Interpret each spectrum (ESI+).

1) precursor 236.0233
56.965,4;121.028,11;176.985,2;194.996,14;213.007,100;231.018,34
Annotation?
Likely metal adduct ion. RT = 1.3 min

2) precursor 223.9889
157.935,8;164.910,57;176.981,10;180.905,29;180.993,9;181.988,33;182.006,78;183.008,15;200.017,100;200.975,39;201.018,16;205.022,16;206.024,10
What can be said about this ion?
Likely inorganic or metal-containing ion. A better scan would help confirm this. RT = 0.2 min

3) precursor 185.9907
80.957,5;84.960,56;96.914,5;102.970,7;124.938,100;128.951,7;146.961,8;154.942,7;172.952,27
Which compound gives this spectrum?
Likely inorganic or metal-containing ion. RT = 0.3 min

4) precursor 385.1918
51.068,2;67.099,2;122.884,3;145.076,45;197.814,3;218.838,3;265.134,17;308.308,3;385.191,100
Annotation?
Fragments: 265.134 C17H17N2O+, 145.076 C9H9N2+. Best ion formula, uncertain: C25H25N2O2+. RT = 4.2 min

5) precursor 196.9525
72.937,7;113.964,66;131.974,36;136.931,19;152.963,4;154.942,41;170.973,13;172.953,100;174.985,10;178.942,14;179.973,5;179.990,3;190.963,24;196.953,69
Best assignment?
Likely inorganic or metal-containing ion. RT = 0.3 min

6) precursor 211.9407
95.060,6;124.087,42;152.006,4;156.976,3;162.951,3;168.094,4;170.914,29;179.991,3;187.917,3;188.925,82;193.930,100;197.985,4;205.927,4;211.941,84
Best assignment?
Mass differences fit H2O to 193.930. RT = 0.3 min

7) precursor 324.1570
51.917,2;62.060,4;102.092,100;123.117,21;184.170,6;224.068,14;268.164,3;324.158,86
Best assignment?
Formula candidates: C13H27NO6P+ 0.11. RT = 0.3 min

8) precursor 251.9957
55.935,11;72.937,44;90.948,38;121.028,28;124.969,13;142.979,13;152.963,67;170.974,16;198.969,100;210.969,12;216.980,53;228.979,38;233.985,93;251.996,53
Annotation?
Likely inorganic or metal-containing ion. RT = 1.3 min

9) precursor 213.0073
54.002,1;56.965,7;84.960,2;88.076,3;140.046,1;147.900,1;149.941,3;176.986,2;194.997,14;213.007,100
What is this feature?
Mass differences fit H2O to 194.997, 2 H2O to 176.986. RT = 1.3 min

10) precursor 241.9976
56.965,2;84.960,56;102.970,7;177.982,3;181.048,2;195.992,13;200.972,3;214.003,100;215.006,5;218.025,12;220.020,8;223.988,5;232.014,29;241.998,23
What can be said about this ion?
Mass differences fit CO to 214.003, CH2O2 to 195.992. Best ion formula, uncertain: C10H6NNaO3P+. RT = 0.4 min

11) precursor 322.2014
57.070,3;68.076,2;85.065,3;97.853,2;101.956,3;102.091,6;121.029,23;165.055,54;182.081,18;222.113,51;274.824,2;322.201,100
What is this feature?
Fragments: 222.113 C12H16NO3+, 182.081 C9H12NO3+, 165.055 C9H9O3+, 121.029 C7H5O2+. Likely formula C18H27NO4 ([M+H]+, ion C18H28NO4+). RT = 2.4 min.
Structure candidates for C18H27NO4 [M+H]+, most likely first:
- N-(3-cyclohexyloxypropyl)-2,5-dimethoxybenzamide, COc1ccc(OC)c(C(=O)NCCCOC2CCCCC2)c1 0.19
- N-(3-cyclohexyloxypropyl)-2,4-dimethoxybenzamide, COc1ccc(C(=O)NCCCOC2CCCCC2)c(OC)c1 0.08
- Tyr-C9:0, CCCCCCCCC(=O)NC(Cc1ccc(O)cc1)C(=O)O 0.06
- N-(3-cyclohexyloxypropyl)-2,3-dimethoxybenzamide, COc1cccc(C(=O)NCCCOC2CCCCC2)c1OC 0.04
- N-(3-cyclohexyloxypropyl)-3,4-dimethoxybenzamide, COc1ccc(C(=O)NCCCOC2CCCCC2)cc1OC 0.04
- not listed 0.59

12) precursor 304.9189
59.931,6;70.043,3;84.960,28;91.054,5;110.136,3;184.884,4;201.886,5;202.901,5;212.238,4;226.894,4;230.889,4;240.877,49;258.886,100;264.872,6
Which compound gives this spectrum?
Likely inorganic or metal-containing ion. RT = 12.0 min

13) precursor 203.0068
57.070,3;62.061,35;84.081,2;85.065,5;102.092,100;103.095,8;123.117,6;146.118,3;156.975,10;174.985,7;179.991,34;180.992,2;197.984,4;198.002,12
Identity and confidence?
No confident match or formula. RT = 0.3 min

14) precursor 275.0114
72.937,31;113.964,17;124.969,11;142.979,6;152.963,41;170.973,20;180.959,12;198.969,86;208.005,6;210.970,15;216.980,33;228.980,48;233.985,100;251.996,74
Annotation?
Likely inorganic or metal-containing ion. RT = 1.3 min

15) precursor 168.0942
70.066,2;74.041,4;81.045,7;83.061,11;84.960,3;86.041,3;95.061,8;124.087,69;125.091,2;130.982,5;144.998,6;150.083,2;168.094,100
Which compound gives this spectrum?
No confident match or formula. RT = 0.3 min

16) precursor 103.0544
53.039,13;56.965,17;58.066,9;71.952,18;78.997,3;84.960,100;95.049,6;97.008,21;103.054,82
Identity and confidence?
The ion is C8H7+. Another ion of the same compound would help confirm this. Much of the strong signal is not assigned to this ion. RT = 0.5 min

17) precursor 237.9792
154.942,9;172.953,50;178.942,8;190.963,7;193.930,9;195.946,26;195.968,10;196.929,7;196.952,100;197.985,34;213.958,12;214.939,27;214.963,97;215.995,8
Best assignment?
Likely inorganic or metal-containing ion. RT = 0.3 min

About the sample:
MS platform: Q Exactive
Preparation in this study: Sigma standard mixtures with sulfadimethoxine as internal standard; C18 reversed-phase UHPLC on Thermo Q Exactive, LC-MS/MS, 5 µL injection.
Sample: method: C18 reversed-phase UHPLC, Q Exactive, LC-MS/MS; material: Sigma chemical standard mixture; run type: standard
Title: ONR - Primary - Standards
